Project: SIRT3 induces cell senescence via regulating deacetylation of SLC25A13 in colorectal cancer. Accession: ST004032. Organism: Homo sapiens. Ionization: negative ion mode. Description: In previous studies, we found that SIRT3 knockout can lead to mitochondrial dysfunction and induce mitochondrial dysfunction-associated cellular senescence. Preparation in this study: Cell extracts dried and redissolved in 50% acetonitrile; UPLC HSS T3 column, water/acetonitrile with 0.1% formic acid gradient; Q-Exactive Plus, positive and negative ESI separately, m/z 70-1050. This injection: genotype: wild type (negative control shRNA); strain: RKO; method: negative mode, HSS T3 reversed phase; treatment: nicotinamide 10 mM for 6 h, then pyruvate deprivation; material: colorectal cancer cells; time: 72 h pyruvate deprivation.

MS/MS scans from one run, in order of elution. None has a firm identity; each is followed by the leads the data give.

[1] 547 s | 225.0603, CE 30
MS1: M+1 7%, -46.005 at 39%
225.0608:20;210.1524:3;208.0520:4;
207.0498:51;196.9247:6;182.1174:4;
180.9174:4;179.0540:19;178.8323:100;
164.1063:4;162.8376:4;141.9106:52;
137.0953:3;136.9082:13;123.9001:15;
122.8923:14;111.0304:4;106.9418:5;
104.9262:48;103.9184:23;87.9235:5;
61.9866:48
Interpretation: Reads as inorganic or metal-containing ion. A better scan would help confirm this. Estimated probability 0.78.

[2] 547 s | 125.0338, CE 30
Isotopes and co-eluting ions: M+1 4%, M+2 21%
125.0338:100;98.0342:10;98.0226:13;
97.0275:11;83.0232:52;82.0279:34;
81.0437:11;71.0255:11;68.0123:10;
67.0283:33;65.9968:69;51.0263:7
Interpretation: Losses from the precursor: HCN to 98.0226, C2H2O to 83.0232, HNCO to 82.0279, CO2 to 81.0437.

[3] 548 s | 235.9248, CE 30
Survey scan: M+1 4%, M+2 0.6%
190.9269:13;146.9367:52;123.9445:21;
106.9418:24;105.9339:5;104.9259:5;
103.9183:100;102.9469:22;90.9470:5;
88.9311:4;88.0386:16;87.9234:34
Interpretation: Reads as inorganic or metal-containing ion. Estimated probability 0.80.

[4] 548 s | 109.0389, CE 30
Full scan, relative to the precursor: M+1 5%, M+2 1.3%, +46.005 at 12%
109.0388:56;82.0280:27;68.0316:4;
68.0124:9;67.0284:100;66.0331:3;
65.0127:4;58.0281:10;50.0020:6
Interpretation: Losses from the precursor: HCN to 82.0280, C2H2O to 67.0284.

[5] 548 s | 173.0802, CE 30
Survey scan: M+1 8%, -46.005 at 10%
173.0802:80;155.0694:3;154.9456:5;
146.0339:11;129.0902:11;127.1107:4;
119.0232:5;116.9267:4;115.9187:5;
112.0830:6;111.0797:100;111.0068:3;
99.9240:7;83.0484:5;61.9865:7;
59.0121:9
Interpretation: Losses from the precursor: CO2 to 129.0902. The ion is C8H13O4-. Much of the strong signal is not assigned to this ion.

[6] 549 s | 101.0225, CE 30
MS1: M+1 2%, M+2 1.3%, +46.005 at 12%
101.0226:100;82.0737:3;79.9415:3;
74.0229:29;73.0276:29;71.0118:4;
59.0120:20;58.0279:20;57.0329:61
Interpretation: Losses from the precursor: CO to 73.0276, C2H2O to 59.0120, CO2 to 57.0329.

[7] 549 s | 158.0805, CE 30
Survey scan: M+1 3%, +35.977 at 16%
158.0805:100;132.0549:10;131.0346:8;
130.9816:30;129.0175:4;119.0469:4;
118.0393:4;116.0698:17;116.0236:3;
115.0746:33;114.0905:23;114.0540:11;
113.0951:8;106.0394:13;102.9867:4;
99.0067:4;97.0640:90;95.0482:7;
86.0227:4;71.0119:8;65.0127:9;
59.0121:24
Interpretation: Losses from the precursor: C2H2O to 116.0698, HNCO to 115.0746, CO2 to 114.0905.

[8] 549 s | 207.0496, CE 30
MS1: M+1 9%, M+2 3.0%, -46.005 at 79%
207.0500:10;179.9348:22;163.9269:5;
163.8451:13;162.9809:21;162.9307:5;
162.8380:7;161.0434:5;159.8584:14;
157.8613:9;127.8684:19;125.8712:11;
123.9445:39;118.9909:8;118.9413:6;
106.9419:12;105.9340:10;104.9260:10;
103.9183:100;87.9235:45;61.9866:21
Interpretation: Reads as inorganic or metal-containing ion. Estimated probability 0.80.

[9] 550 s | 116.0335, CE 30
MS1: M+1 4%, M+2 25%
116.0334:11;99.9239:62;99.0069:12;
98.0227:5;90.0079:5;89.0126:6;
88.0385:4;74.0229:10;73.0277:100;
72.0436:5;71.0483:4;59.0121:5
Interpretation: Losses from the precursor: NH3 to 99.0069, HNCO to 73.0277.

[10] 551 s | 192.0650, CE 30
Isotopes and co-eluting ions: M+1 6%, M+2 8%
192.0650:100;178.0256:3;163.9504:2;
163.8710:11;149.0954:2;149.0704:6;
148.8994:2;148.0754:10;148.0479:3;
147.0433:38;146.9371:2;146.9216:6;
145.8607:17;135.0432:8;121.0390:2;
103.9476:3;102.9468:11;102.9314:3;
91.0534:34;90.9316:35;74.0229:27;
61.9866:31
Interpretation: Losses from the precursor: CO2 to 148.0754, CH3NO to 147.0433. Tentative composition C10H10NO3-. A better scan would help confirm this. Much of the strong signal is not assigned to this ion.

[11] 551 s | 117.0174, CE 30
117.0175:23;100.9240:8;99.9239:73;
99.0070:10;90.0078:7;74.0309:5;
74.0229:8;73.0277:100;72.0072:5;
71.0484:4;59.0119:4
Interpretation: Reads as inorganic or metal-containing ion. Estimated probability 0.80. The spectrum may be mixed.

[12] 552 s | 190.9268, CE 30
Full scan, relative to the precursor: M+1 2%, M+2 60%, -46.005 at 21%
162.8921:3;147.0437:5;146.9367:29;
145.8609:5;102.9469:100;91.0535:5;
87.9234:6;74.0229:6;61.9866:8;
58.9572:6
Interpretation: Reads as inorganic or metal-containing ion. Estimated probability 0.80.

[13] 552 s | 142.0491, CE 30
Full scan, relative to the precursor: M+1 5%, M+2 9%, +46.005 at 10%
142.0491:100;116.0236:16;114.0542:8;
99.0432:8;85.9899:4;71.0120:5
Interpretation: Losses from the precursor: CO to 114.0542, HNCO to 99.0432.

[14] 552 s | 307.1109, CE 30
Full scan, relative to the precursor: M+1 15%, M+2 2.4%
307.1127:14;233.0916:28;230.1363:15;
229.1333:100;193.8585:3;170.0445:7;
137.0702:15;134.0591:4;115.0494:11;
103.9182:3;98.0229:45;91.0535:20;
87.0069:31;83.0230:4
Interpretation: [M-H]- of C15H20N2O3S; best candidate, uncertain: benzylpenilloic acid, CC1(C)SC(CNC(=O)Cc2ccccc2)NC1C(=O)O. A better scan would help confirm this. Estimated probability 0.69.
Possible structures for C15H20N2O3S [M-H]- (probability): benzylpenilloic acid, CC1(C)SC(CNC(=O)Cc2ccccc2)NC1C(=O)O: 69%; not listed: 31%

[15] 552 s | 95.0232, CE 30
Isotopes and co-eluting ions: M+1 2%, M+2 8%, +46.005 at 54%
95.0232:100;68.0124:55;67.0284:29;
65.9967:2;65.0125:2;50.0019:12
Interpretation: Losses from the precursor: HCN to 68.0124, CO to 67.0284, CH3NO to 50.0019.

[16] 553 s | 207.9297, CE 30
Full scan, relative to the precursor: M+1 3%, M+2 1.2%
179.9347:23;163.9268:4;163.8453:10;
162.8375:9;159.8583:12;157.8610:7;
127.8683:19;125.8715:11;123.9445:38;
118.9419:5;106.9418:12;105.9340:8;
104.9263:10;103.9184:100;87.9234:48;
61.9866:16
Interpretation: Reads as inorganic or metal-containing ion. Estimated probability 0.80.

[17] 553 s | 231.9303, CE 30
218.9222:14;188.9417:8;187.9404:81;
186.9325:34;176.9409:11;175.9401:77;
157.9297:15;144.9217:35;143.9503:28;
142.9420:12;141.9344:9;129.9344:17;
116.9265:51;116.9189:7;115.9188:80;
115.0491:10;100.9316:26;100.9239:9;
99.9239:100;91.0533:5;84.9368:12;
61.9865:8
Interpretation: Reads as inorganic or metal-containing ion. Estimated probability 0.80.

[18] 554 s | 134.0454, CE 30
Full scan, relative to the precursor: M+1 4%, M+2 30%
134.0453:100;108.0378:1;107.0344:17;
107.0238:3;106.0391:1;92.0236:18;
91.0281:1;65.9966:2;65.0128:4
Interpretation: Losses from the precursor: HCN to 107.0344. The ion is C4H8NO4-. May be an in-source fragment.

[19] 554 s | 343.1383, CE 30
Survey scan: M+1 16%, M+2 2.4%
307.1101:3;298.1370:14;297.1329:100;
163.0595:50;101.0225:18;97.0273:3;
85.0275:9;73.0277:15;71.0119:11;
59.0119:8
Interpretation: Losses from the precursor: CH2O2 to 297.1329. The ion is C16H23O8-. A better scan would help confirm this. Estimated probability 0.96.

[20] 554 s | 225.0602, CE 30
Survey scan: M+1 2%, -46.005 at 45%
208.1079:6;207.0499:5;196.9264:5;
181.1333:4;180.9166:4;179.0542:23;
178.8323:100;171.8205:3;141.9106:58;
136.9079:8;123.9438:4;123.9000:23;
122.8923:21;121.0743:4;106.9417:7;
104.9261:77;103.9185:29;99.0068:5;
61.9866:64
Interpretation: Reads as inorganic or metal-containing ion. Estimated probability 0.80.

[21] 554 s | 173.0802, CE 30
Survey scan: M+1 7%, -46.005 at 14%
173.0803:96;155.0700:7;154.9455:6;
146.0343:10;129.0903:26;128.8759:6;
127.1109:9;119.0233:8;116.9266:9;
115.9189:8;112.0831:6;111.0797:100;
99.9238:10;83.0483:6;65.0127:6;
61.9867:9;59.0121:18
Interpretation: Losses from the precursor: CO2 to 129.0903.

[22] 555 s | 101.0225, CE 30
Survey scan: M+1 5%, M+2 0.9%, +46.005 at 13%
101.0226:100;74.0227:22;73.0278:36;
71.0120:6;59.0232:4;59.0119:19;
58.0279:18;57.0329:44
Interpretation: Losses from the precursor: CO to 73.0278, CH2O to 71.0120, C2H2O to 59.0119, CO2 to 57.0329.
